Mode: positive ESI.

MsmsSpectrum(id="S1", selected_ion_mz=808.5850, charge="1+", mass_to_charge=np.array([808.583, 751.516, 750.511, 749.507, 626.516, 625.517, 184.073, 146.981, 86.096]), i=np.array([100, 1, 2, 4, 1, 2, 20, 4, 3]), annotation=["precursor", "", "", "C41H75NaO8P+", "", "", "", "C2H5NaO4P+", "C5H12N+"])
Interpretation: Ion formula probably C44H84NNaO8P+. This ion alone may not settle the call. It comes off at 5.7 min.

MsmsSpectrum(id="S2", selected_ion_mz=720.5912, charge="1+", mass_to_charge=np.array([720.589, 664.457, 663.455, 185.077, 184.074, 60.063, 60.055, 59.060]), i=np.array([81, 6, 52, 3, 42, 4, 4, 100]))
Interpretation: Ion formula C40H83NO7P+; adduct and structure open. A better scan would help confirm this. Some main peaks are unassigned, so the spectrum may be mixed. It comes off at 5.9 min.

MsmsSpectrum(id="S3", selected_ion_mz=680.4806, charge="1+", mass_to_charge=np.array([665.459, 664.456, 663.453, 607.390]), i=np.array([15, 62, 100, 7]), annotation=["", "", "C42H64O4P+", "C38H56O4P+"])
Interpretation: Likely Tris(2,4-di-tert-butylphenyl)phosphate, CC(C)(C)c1ccc(OP(=O)(Oc2ccc(C(C)(C)C)cc2C(C)(C)C)Oc2ccc(C(C)(C)C)cc2C(C)(C)C)c(C(C)(C)C)c1 (C42H63O4P, [M+NH4]+). Class: Organic phosphoric acids and derivatives. A better scan would help confirm this. It comes off at 6.0 min.
Chance of each structure for C42H63O4P [M+NH4]+: Tris(2,4-di-tert-butylphenyl)phosphate, CC(C)(C)c1ccc(OP(=O)(Oc2ccc(C(C)(C)C)cc2C(C)(C)C)Oc2ccc(C(C)(C)C)cc2C(C)(C)C)c(C(C)(C)C)c1: 0.75; something else: 0.25

MsmsSpectrum(id="S4", selected_ion_mz=680.4806, charge="1+", mass_to_charge=np.array([665.460, 664.455, 663.453, 609.397, 608.393, 607.390, 553.335, 552.330, 551.327, 497.269, 496.269, 495.265, 439.203, 383.139, 57.069]), i=np.array([5, 16, 37, 10, 48, 96, 7, 34, 100, 4, 21, 59, 9, 3, 5]), annotation=["", "", "C42H64O4P+", "", "", "C38H56O4P+", "", "", "C34H48O4P+", "", "", "C30H40O4P+", "C26H32O4P+", "", "C4H9+"])
Interpretation: Likely Tris(2,4-di-tert-butylphenyl)phosphate, CC(C)(C)c1ccc(OP(=O)(Oc2ccc(C(C)(C)C)cc2C(C)(C)C)Oc2ccc(C(C)(C)C)cc2C(C)(C)C)c(C(C)(C)C)c1 or a close isomer (C42H63O4P, [M+NH4]+). Class: Organic phosphoric acids and derivatives. It comes off at 6.0 min.
Chance of each structure for C42H63O4P [M+NH4]+: Tris(2,4-di-tert-butylphenyl)phosphate, CC(C)(C)c1ccc(OP(=O)(Oc2ccc(C(C)(C)C)cc2C(C)(C)C)Oc2ccc(C(C)(C)C)cc2C(C)(C)C)c(C(C)(C)C)c1: 0.40; something else: 0.60

MsmsSpectrum(id="S5", selected_ion_mz=702.5440, charge="1+", mass_to_charge=np.array([702.543, 562.528, 561.524, 463.300, 462.297, 365.264, 364.261, 341.295, 340.292, 339.289, 279.269]), i=np.array([100, 8, 15, 2, 9, 11, 48, 2, 17, 67, 3]), annotation=["precursor", "", "C37H69O3+", "", "C23H45NO6P+", "", "C18H39NO4P+", "", "", "C21H39O3+", ""])
Interpretation: C39H77NO7P+; most likely C39H76NO7P as [M+H]+. No structure assigned. Class: Glycerophospholipids. A better scan would help confirm this. It comes off at 6.0 min.

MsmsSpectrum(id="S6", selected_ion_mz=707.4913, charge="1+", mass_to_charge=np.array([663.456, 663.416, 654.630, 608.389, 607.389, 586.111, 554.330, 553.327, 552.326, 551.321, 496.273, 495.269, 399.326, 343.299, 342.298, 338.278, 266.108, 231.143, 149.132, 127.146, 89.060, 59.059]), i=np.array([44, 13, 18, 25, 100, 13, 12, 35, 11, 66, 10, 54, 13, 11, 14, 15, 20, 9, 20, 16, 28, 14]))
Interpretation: By mass alone: 149.132 C11H17+, 89.060 C4H9O2+. No confident formula. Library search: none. It comes off at 6.0 min.

MsmsSpectrum(id="S7", selected_ion_mz=702.5440, charge="1+", mass_to_charge=np.array([702.543, 562.527, 561.524, 463.300, 462.298, 365.263, 364.261, 341.295, 340.293, 339.290]), i=np.array([100, 8, 15, 2, 7, 11, 45, 3, 18, 61]), annotation=["precursor", "", "C37H69O3+", "", "C23H45NO6P+", "", "C18H39NO4P+", "", "", "C21H39O3+"])
Interpretation: C39H77NO7P+; most likely C39H76NO7P as [M+H]+. No structure assigned. Class: Glycerophospholipids. It comes off at 6.0 min.

MsmsSpectrum(id="S8", selected_ion_mz=186.0585, charge="1+", mass_to_charge=np.array([186.058, 170.098, 169.045, 168.047, 107.067, 106.065, 95.062, 94.061, 93.057, 78.033, 67.042]), i=np.array([100, 1, 1, 4, 1, 11, 1, 1, 6, 1, 1]), annotation=["precursor", "", "", "C8H10NOS+", "", "C7H8N+", "", "", "C6H7N+•", "C5H4N+", ""])
Interpretation: C8H12NO2S+; most likely C8H11NO2S as [M+H]+. No structure assigned. Class: Pyridines and derivatives. A better scan would help confirm this. It comes off at 6.2 min.

MsmsSpectrum(id="S9", selected_ion_mz=186.0585, charge="1+", mass_to_charge=np.array([186.058, 173.071, 173.043, 169.046, 168.046, 150.035, 148.098, 148.085, 148.050, 121.071, 106.065, 93.056, 80.050, 73.028, 66.046, 65.038]), i=np.array([100, 1, 1, 1, 3, 1, 1, 1, 1, 1, 9, 3, 1, 1, 1, 1]), annotation=["precursor", "", "", "", "", "", "", "", "", "", "C7H8N+", "", "C5H6N+", "C3H5O2+", "", "C5H5+"])
Interpretation: C8H12NO2S+; most likely C8H11NO2S as [M+H]+. No structure assigned. Class: Pyridines and derivatives. A better scan would help confirm this. It comes off at 6.3 min.

MsmsSpectrum(id="S10", selected_ion_mz=829.6805, charge="1+", mass_to_charge=np.array([829.679, 185.077, 184.073]), i=np.array([100, 2, 55]), annotation=["precursor", "", "C5H15NO4P+"])
Interpretation: Ion formula probably C47H94N2O7P+. It comes off at 6.5 min.

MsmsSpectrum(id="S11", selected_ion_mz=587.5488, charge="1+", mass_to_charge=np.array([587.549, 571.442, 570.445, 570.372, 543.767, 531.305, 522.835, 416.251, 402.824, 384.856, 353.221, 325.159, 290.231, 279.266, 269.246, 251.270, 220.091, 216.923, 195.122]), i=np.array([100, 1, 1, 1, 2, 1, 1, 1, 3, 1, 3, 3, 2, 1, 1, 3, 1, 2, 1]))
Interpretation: Ion formula C36H72N2NaO2+; adduct and structure open. This ion alone may not settle the call. It comes off at 6.6 min.

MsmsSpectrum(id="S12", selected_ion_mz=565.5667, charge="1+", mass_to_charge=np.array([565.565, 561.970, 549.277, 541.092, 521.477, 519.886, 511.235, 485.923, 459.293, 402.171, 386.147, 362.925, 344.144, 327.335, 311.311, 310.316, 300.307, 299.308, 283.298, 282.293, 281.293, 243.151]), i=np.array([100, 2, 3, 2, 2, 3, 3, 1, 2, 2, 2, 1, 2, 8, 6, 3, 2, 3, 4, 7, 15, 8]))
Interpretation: Ion formula probably C36H73N2O2+. It comes off at 6.6 min.

MsmsSpectrum(id="S13", selected_ion_mz=565.5667, charge="1+", mass_to_charge=np.array([414.293, 342.139, 328.340, 327.334, 312.317, 311.309, 310.310, 309.330, 300.307, 299.304, 283.282, 282.279, 281.295, 273.133, 177.112, 127.072, 71.085, 69.070, 61.076, 60.044]), i=np.array([3, 4, 14, 13, 4, 16, 100, 7, 12, 43, 12, 89, 14, 5, 3, 3, 8, 8, 11, 3]), annotation=["", "", "", "", "", "", "C20H40NO+", "", "", "", "", "C18H36NO+", "C18H37N2+", "", "", "", "C5H11+", "C5H9+", "C2H9N2+", ""])
Interpretation: Likely N-[2-(hexadecanoylamino)ethyl]octadecanamide, CCCCCCCCCCCCCCCCCC(=O)NCCNC(=O)CCCCCCCCCCCCCCC or a close isomer (C36H72N2O2, [M+H]+). Class: Fatty Acyls. A better scan would help confirm this. It comes off at 6.6 min.
Chance of each structure for C36H72N2O2 [M+H]+: N-[2-(hexadecanoylamino)ethyl]octadecanamide, CCCCCCCCCCCCCCCCCC(=O)NCCNC(=O)CCCCCCCCCCCCCCC: 0.73; something else: 0.27

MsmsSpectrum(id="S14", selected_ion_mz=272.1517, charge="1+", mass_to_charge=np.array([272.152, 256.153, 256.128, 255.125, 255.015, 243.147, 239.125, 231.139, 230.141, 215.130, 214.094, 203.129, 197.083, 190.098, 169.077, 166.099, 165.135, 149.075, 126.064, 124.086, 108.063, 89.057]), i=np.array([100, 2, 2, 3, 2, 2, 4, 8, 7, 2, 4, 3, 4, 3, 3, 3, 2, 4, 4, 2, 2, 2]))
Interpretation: Losses from the precursor: NH3 to 255.125, C2H2O to 230.141. No confident formula. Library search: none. It comes off at 6.6 min.

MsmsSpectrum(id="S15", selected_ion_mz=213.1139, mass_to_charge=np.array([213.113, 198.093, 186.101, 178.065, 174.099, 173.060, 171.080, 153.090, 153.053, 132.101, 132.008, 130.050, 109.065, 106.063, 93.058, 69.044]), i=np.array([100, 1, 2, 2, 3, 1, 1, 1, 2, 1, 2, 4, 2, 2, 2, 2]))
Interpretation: Ion formula probably C12H13N4+. It comes off at 6.6 min.

MsmsSpectrum(id="S16", selected_ion_mz=730.5750, charge="1+", mass_to_charge=np.array([730.574, 591.558, 590.559, 589.556, 463.300, 462.296, 394.297, 393.295, 392.292, 368.321, 367.320, 365.264, 364.260, 341.292, 340.292, 339.290, 307.298]), i=np.array([100, 4, 8, 15, 2, 8, 2, 13, 40, 2, 8, 2, 4, 2, 13, 48, 2]), annotation=["precursor", "", "", "C39H73O3+", "", "C23H45NO6P+", "", "", "C20H43NO4P+", "", "C23H43O3+", "", "C18H39NO4P+", "", "", "C21H39O3+", ""])
Interpretation: Tentatively the lipid PE O-36:2 (C41H80NO7P, [M+H]+). It comes off at 6.7 min.

MsmsSpectrum(id="S17", selected_ion_mz=663.4540, charge="1+", mass_to_charge=np.array([663.454, 646.610, 646.543, 645.568, 609.412, 608.395, 607.927, 607.389, 553.329, 552.332, 551.329, 549.475, 496.271, 495.269, 355.333, 323.211, 314.281, 311.279, 288.208, 264.269, 111.116, 109.101]), i=np.array([100, 2, 4, 2, 3, 15, 3, 22, 2, 2, 9, 3, 11, 5, 3, 3, 3, 2, 3, 2, 3, 4]), annotation=["precursor", "", "", "", "", "", "", "C38H56O4P+", "", "", "C34H48O4P+", "", "C30H41O4P+•", "", "", "", "", "", "", "", "C8H15+", "C8H13+"])
Interpretation: Tentatively Tris(2,4-di-tert-butylphenyl)phosphate, CC(C)(C)c1ccc(OP(=O)(Oc2ccc(C(C)(C)C)cc2C(C)(C)C)Oc2ccc(C(C)(C)C)cc2C(C)(C)C)c(C(C)(C)C)c1 or a related isomer (C42H63O4P, [M+H]+). Class: Organic phosphoric acids and derivatives. It comes off at 6.7 min.
Chance of each structure for C42H63O4P [M+H]+: Tris(2,4-di-tert-butylphenyl)phosphate, CC(C)(C)c1ccc(OP(=O)(Oc2ccc(C(C)(C)C)cc2C(C)(C)C)Oc2ccc(C(C)(C)C)cc2C(C)(C)C)c(C(C)(C)C)c1: 0.16; something else: 0.84

MsmsSpectrum(id="S18", selected_ion_mz=186.0585, charge="1+", mass_to_charge=np.array([186.058, 172.087, 169.049, 168.047, 150.036, 148.088, 146.068, 146.020, 107.069, 106.065, 93.057, 80.049, 68.043, 58.066]), i=np.array([100, 2, 1, 6, 1, 1, 1, 1, 1, 13, 4, 1, 1, 1]), annotation=["precursor", "", "", "C8H10NOS+", "C8H8NS+", "", "", "", "", "C7H8N+", "C6H7N+•", "C5H6N+", "", "C3H8N+"])
Interpretation: C8H12NO2S+; most likely C8H11NO2S as [M+H]+. No structure assigned. A better scan would help confirm this. It comes off at 6.8 min.

MsmsSpectrum(id="S19", selected_ion_mz=230.1405, charge="1+", mass_to_charge=np.array([230.140, 214.118, 213.114, 212.236, 191.127, 191.105, 190.117, 190.098, 190.059, 189.113, 188.116, 150.066, 149.103, 149.089, 148.088, 124.086, 110.009, 109.076, 84.959, 83.061, 72.068, 58.065]), i=np.array([100, 2, 8, 1, 1, 1, 2, 2, 1, 11, 1, 1, 1, 1, 1, 2, 1, 2, 1, 1, 1, 1]), annotation=["precursor", "", "C12H13N4+", "", "", "", "", "", "", "C10H13N4+", "", "", "", "", "", "C6H10N3+", "", "C6H9N2+", "", "C4H7N2+", "", "C3H8N+"])
Interpretation: Ion formula probably C12H16N5+. It comes off at 6.9 min.

MsmsSpectrum(id="S20", selected_ion_mz=207.1245, charge="1+", mass_to_charge=np.array([207.124, 191.084, 190.099, 189.113, 167.098, 166.115, 166.098, 165.113, 150.065, 149.108, 149.025, 148.086, 124.085, 108.046, 84.959, 83.060]), i=np.array([47, 3, 10, 5, 5, 15, 17, 100, 5, 3, 4, 3, 6, 3, 8, 4]), annotation=["precursor", "", "", "C10H13N4+", "", "", "C8H12N3O+", "C8H13N4+", "C7H8N3O+", "", "", "", "", "", "", ""])
Interpretation: Ion formula probably C10H15N4O+. A better scan would help confirm this. It comes off at 7.0 min.

MsmsSpectrum(id="S21", selected_ion_mz=207.1245, charge="1+", mass_to_charge=np.array([179.106, 166.095, 165.114, 148.086, 136.091, 131.059, 125.089, 124.086, 122.078, 121.087, 109.058, 107.060, 84.960, 83.060, 82.063, 81.045, 80.047, 68.943, 68.013, 67.030, 66.033, 59.061]), i=np.array([8, 6, 13, 37, 6, 7, 15, 100, 9, 10, 7, 33, 15, 61, 5, 6, 7, 7, 6, 6, 19, 11]), annotation=["", "", "C8H13N4+", "C8H10N3+", "", "C8H7N2+", "", "C6H10N3+", "", "", "", "C6H7N2+", "", "C4H7N2+", "", "C4H5N2+", "", "", "C3H2NO+", "", "C4H4N+", "C2H7N2+"])
Interpretation: C10H15N4O+; most likely C10H14N4O as [M+H]+. No structure assigned. A better scan would help confirm this. It comes off at 7.0 min.

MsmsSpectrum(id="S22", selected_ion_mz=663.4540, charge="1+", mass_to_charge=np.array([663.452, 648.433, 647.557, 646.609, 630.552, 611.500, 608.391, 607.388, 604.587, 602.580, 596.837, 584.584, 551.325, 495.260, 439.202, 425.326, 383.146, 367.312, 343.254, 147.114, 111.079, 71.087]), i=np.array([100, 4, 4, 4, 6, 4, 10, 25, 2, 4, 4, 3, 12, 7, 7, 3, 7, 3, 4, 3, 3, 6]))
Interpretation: Ion formula C42H64O4P+; adduct and structure open. It comes off at 7.1 min.

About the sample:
Organism or sample type: Mus musculus
Material: gastric antrum isolated glands
Method: lipidomics CSH positive MS/MS
Title: Metabolomics Workbench ST000354 - GNPS - Metabolite comparison of mouse gastric tissue and glands
Repository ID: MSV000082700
